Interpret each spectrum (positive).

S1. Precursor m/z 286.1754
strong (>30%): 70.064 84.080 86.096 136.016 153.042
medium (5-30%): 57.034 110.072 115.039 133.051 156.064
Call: Ion formula probably C13H24N3O4+. RT 4.5 min.
Peak formulas, by exact mass: 57.034 C3H5O+ | 70.064 C4H8N+ | 84.080 C5H10N+ | 86.096 C5H12N+ | 110.072 C5H8N3+ | 115.039 C5H7O3+ | 133.051 C8H7NO+• | 136.016 C7H4O3+• | 153.042 C7H7NO3+•
Ranked candidates for C13H23N3O4 [M+H]+: Pro-Gly-Ile, CCC(C)C(NC(=O)CNC(=O)C1CCCN1)C(=O)O (0.10) | Leu-Pro-Gly, CC(C)CC(N)C(=O)N1CCCC1C(=O)NCC(=O)O (0.07) | Pro-Ile-Gly, CCC(C)C(NC(=O)C1CCCN1)C(=O)NCC(=O)O (0.05) | something else (0.78)

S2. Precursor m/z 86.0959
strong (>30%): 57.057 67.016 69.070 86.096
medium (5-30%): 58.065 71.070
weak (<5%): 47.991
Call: C5H12N+; most likely C5H11N as [M+H]+. No structure assigned. RT 5.2 min.
Peak formulas, by exact mass: 58.065 C3H8N+ | 69.070 C5H9+ | 86.096 C5H12N+ precursor
Ranked candidates for C5H11N [M+H]+: pentan-2-imine, CCCC(C)=N (0.05) | 2-methylbutan-1-imine, CCC(C)C=N (0.05) | something else (0.90)

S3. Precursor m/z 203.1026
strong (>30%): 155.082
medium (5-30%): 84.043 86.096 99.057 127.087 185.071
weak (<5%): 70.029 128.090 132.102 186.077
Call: C8H15N2O4+; most likely C8H14N2O4 as [M+H]+. No structure assigned. RT 6.3 min.
Peak formulas, by exact mass: 70.029 C3H4NO+ | 86.096 C5H12N+ | 127.087 C6H11N2O+ | 155.082 C7H11N2O2+

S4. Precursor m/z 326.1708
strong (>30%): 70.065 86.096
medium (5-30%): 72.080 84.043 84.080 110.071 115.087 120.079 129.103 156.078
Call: Ion formula probably C15H24N3O5+. RT 6.3 min.
Peak formulas, by exact mass: 70.065 C4H8N+ | 72.080 C4H10N+ | 86.096 C5H12N+ | 110.071 C5H8N3+ | 115.087 C5H11N2O+ | 129.103 C6H13N2O+ | 156.078 C6H10N3O2+

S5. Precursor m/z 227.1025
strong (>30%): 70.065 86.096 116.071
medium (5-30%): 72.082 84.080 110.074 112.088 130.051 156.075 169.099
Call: C10H15N2O4+; most likely C10H14N2O4 as [M+H]+. No structure assigned. Likely class: Carboxylic acids and derivatives. RT 6.3 min.
Peak formulas, by exact mass: 70.065 C4H8N+ | 72.082 C4H10N+ | 84.080 C5H10N+ | 86.096 C5H12N+ | 116.071 C5H10NO2+

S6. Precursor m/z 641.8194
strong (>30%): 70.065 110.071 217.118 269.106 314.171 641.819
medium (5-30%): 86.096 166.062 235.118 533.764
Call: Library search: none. No confident formula. Fragments with one fitting formula: 110.071 C5H8N3+, 86.096 C5H12N+, 70.065 C4H8N+. Possible markers: 110.071 (histidine immonium), 86.096 (leucine or isoleucine immonium), 70.065 (proline immonium). RT 6.9 min.

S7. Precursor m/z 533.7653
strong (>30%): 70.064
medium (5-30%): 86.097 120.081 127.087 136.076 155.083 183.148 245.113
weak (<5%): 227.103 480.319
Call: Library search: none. No confident formula. Fragments with one fitting formula: 136.076 C8H10NO+, 127.087 C6H11N2O+, 120.081 C8H10N+, 86.097 C5H12N+. RT 10.4 min.

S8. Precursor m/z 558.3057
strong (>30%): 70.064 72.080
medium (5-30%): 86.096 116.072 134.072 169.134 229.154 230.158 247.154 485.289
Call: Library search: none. No confident formula. Fragments with one fitting formula: 72.080 C4H10N+, 70.064 C4H8N+. Possible markers: 70.064 (proline immonium). RT 10.6 min.

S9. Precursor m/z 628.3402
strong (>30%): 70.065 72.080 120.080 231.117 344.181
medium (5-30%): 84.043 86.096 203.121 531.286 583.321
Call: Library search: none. No confident formula. Losses from the precursor: CH3NO to 583.321. Fragments with one fitting formula: 120.080 C8H10N+, 86.096 C5H12N+, 72.080 C4H10N+, 70.065 C4H8N+. Possible markers: 120.080 (phenylalanine immonium), 86.096 (leucine or isoleucine immonium), 70.065 (proline immonium). RT 10.7 min.

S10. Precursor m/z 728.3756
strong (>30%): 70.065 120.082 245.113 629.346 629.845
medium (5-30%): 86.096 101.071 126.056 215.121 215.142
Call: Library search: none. No confident formula. Fragments with one fitting formula: 126.056 C6H8NO2+, 101.071 C4H9N2O+, 86.096 C5H12N+, 70.065 C4H8N+. Possible markers: 86.096 (leucine or isoleucine immonium), 70.065 (proline immonium). RT 11.0 min.

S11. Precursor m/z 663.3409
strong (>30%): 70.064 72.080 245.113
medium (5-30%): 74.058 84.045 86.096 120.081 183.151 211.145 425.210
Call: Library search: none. No confident formula. Fragments with one fitting formula: 120.081 C8H10N+, 86.096 C5H12N+, 84.045 C4H6NO+, 70.064 C4H8N+. Possible markers: 120.081 (phenylalanine immonium), 86.096 (leucine or isoleucine immonium), 84.045 (glutamate or glutamine fragment). RT 11.0 min.

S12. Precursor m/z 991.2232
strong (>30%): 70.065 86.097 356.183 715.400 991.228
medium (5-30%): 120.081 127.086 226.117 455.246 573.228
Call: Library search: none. No confident formula. Fragments with one fitting formula: 120.081 C8H10N+, 86.097 C5H12N+, 70.065 C4H8N+. Possible markers: 120.081 (phenylalanine immonium), 86.097 (leucine or isoleucine immonium), 70.065 (proline immonium). RT 11.1 min.

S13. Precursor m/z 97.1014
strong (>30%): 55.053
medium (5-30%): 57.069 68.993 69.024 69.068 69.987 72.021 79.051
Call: Ion formula probably C7H13+. RT 11.1 min.

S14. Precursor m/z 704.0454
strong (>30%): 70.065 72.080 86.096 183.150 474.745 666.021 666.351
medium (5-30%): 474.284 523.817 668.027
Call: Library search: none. No confident formula. Losses from the precursor: 2 H2O to 668.027. Fragments with one fitting formula: 86.096 C5H12N+, 72.080 C4H10N+, 70.065 C4H8N+. Possible markers: 86.096 (leucine or isoleucine immonium), 70.065 (proline immonium). RT 11.2 min.

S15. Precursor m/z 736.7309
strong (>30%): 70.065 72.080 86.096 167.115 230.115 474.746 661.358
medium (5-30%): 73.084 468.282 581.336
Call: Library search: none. Formula candidates: C51H94NO+, score 0.08. Fragments with one fitting formula: 86.096 C5H12N+, 72.080 C4H10N+, 70.065 C4H8N+. Possible markers: 86.096 (leucine or isoleucine immonium), 70.065 (proline immonium). RT 11.4 min.

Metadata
Source: Pseudomonas aeruginosa
Instrument: timsTOF Pro
Study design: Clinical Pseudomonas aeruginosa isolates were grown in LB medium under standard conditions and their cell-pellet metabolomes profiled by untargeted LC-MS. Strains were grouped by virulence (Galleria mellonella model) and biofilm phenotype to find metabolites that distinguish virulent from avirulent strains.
Extract: methanol
Method: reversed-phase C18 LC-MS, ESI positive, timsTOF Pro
Medium: LB medium
Time: grown to OD600 about 2
Material: bacterial cell pellet
Strain: isolate F2224
Title: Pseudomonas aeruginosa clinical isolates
